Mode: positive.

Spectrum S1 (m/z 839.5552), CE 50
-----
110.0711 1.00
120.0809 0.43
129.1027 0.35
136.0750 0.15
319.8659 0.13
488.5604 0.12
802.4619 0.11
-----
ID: By mass alone: 120.0809 C8H10N+, 110.0711 C5H8N3+. Formula: undetermined. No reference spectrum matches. The spectrum may be mixed. RT = 17.1 min

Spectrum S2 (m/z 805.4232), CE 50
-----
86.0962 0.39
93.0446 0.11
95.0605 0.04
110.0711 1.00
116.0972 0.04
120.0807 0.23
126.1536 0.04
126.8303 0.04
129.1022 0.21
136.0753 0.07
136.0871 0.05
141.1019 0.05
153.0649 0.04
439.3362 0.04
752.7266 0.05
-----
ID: By mass alone: 141.1019 C7H13N2O+, 136.0871 C7H10N3+, 136.0753 C8H10NO+, 129.1022 C6H13N2O+, 120.0807 C8H10N+, 110.0711 C5H8N3+, 93.0446 C5H5N2+, 86.0962 C5H12N+. Formula: undetermined. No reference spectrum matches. The spectrum may be mixed. RT = 17.1 min

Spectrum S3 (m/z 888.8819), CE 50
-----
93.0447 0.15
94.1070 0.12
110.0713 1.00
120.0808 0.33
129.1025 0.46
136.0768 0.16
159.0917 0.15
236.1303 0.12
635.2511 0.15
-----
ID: By mass alone: 159.0917 C10H11N2+, 129.1025 C6H13N2O+, 120.0808 C8H10N+, 110.0713 C5H8N3+, 93.0447 C5H5N2+. Formula: undetermined. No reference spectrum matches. The spectrum may be mixed. RT = 17.1 min

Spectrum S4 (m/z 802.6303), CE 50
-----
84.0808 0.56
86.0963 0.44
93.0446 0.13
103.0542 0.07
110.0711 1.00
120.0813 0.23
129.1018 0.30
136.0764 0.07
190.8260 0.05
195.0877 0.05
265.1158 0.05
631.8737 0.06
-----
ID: By mass alone: 129.1018 C6H13N2O+, 110.0711 C5H8N3+, 103.0542 C8H7+, 93.0446 C5H5N2+, 86.0963 C5H12N+, 84.0808 C5H10N+. Formula: undetermined. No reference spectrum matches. The spectrum may be mixed. RT = 17.1 min

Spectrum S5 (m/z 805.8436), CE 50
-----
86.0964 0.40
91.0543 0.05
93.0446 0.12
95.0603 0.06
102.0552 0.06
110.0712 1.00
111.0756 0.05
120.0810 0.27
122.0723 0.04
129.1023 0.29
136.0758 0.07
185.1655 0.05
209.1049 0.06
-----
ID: By mass alone: 136.0758 C8H10NO+, 129.1023 C6H13N2O+, 120.0810 C8H10N+, 110.0712 C5H8N3+, 102.0552 C4H8NO2+, 95.0603 C5H7N2+, 93.0446 C5H5N2+, 86.0964 C5H12N+. Formula: undetermined. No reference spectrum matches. The spectrum may be mixed. RT = 17.1 min

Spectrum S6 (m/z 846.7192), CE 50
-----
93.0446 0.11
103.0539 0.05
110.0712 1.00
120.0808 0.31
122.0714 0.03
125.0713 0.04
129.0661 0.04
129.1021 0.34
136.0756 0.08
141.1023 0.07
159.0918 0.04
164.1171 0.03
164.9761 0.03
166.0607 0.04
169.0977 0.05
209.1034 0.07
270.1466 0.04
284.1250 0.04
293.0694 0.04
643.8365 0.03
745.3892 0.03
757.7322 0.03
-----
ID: By mass alone: 141.1023 C7H13N2O+, 136.0756 C8H10NO+, 129.1021 C6H13N2O+, 120.0808 C8H10N+, 110.0712 C5H8N3+, 93.0446 C5H5N2+. Formula: undetermined. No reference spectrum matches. The spectrum may be mixed. RT = 17.1 min

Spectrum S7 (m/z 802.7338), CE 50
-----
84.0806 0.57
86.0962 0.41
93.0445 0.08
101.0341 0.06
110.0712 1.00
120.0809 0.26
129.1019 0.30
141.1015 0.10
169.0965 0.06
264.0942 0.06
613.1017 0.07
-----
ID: By mass alone: 169.0965 C8H13N2O2+, 129.1019 C6H13N2O+, 120.0809 C8H10N+, 110.0712 C5H8N3+, 101.0341 C3H5N2O2+, 93.0445 C5H5N2+, 86.0962 C5H12N+, 84.0806 C5H10N+. Formula: undetermined. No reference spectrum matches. The spectrum may be mixed. RT = 17.1 min

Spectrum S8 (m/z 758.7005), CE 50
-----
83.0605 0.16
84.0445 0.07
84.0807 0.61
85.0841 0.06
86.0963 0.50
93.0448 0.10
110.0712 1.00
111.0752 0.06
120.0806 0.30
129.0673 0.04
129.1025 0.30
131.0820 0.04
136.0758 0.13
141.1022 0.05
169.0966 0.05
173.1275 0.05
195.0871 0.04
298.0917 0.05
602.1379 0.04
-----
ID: By mass alone: 169.0966 C8H13N2O2+, 141.1022 C7H13N2O+, 136.0758 C8H10NO+, 129.1025 C6H13N2O+, 120.0806 C8H10N+, 110.0712 C5H8N3+, 93.0448 C5H5N2+, 86.0963 C5H12N+, 84.0807 C5H10N+, 84.0445 C4H6NO+, 83.0605 C4H7N2+. Formula: undetermined. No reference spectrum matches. The spectrum may be mixed. RT = 17.1 min

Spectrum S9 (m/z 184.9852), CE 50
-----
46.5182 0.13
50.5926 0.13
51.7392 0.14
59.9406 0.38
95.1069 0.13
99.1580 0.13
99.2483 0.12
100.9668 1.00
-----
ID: Likely inorganic or metal-containing ion. A better scan would help confirm this. Confidence 0.78. RT = 17.1 min

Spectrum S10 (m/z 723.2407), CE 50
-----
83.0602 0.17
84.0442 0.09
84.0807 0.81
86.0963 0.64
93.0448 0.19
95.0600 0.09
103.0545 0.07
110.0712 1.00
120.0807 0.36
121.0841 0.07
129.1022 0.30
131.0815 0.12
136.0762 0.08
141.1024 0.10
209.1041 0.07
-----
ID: By mass alone: 141.1024 C7H13N2O+, 131.0815 C5H11N2O2+, 129.1022 C6H13N2O+, 120.0807 C8H10N+, 110.0712 C5H8N3+, 103.0545 C8H7+, 95.0600 C5H7N2+, 93.0448 C5H5N2+, 86.0963 C5H12N+, 84.0807 C5H10N+, 84.0442 C4H6NO+, 83.0602 C4H7N2+. Formula: undetermined. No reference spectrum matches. The spectrum may be mixed. RT = 17.1 min

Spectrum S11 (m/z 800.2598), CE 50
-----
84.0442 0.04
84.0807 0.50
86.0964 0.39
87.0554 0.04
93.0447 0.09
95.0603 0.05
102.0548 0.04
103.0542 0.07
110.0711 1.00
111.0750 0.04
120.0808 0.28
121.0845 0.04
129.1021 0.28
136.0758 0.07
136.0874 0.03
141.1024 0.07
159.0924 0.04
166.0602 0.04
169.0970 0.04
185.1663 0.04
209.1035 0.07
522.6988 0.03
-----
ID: By mass alone: 141.1024 C7H13N2O+, 136.0758 C8H10NO+, 129.1021 C6H13N2O+, 120.0808 C8H10N+, 110.0711 C5H8N3+, 103.0542 C8H7+, 95.0603 C5H7N2+, 93.0447 C5H5N2+, 86.0964 C5H12N+, 84.0807 C5H10N+. Formula: undetermined. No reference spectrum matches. The spectrum may be mixed. RT = 17.1 min

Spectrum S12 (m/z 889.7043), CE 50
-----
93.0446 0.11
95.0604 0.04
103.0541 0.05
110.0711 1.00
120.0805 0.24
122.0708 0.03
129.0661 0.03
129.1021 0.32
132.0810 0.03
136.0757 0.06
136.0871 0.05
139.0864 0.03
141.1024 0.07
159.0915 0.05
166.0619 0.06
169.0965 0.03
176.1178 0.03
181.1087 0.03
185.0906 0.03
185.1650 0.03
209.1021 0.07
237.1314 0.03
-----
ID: By mass alone: 159.0915 C10H11N2+, 141.1024 C7H13N2O+, 136.0757 C8H10NO+, 129.1021 C6H13N2O+, 120.0805 C8H10N+, 110.0711 C5H8N3+, 93.0446 C5H5N2+. Formula: undetermined. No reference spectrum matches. The spectrum may be mixed. RT = 17.1 min

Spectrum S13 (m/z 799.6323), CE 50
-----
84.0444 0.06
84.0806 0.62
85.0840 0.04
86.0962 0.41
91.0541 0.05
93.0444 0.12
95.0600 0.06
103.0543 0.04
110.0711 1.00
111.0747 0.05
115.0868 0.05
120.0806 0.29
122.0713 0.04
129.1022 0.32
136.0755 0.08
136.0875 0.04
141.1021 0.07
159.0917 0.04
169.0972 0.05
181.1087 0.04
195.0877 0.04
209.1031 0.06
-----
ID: By mass alone: 169.0972 C8H13N2O2+, 141.1021 C7H13N2O+, 136.0755 C8H10NO+, 129.1022 C6H13N2O+, 120.0806 C8H10N+, 110.0711 C5H8N3+, 95.0600 C5H7N2+, 93.0444 C5H5N2+, 91.0541 C7H7+, 86.0962 C5H12N+, 84.0806 C5H10N+, 84.0444 C4H6NO+. Formula: undetermined. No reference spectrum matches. The spectrum may be mixed. RT = 17.1 min

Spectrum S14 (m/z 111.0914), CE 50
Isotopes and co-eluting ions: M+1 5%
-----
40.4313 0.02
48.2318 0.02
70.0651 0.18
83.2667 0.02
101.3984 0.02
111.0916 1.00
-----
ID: Composition C6H11N2+; not identified further. A better scan would help confirm this. Confidence 0.97. RT = 17.1 min.
Annotated peaks: m/z 70.0651 C4H8N+; m/z 111.0916 precursor

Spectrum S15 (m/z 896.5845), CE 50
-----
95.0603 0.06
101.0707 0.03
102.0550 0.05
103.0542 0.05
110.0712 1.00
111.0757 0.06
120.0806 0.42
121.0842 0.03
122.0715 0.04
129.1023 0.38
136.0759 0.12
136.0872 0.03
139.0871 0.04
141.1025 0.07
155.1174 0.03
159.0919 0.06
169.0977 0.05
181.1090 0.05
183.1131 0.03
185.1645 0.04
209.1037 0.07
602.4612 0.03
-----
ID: By mass alone: 159.0919 C10H11N2+, 141.1025 C7H13N2O+, 136.0759 C8H10NO+, 129.1023 C6H13N2O+, 120.0806 C8H10N+, 110.0712 C5H8N3+, 102.0550 C4H8NO2+, 95.0603 C5H7N2+. Formula: undetermined. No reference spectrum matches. The spectrum may be mixed. RT = 17.1 min

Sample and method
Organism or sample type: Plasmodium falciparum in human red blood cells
MS platform: Thermo Orbitrap Exploris 240
Run details: strain: PfD7-GFP; material: red blood cells; treatment: vehicle (DMSO); health: infected; time: 12 h; chromatography: HILIC; Atlantis Premier BEH Z-HILIC (100 x 2.1mm, 1.7um)
Title: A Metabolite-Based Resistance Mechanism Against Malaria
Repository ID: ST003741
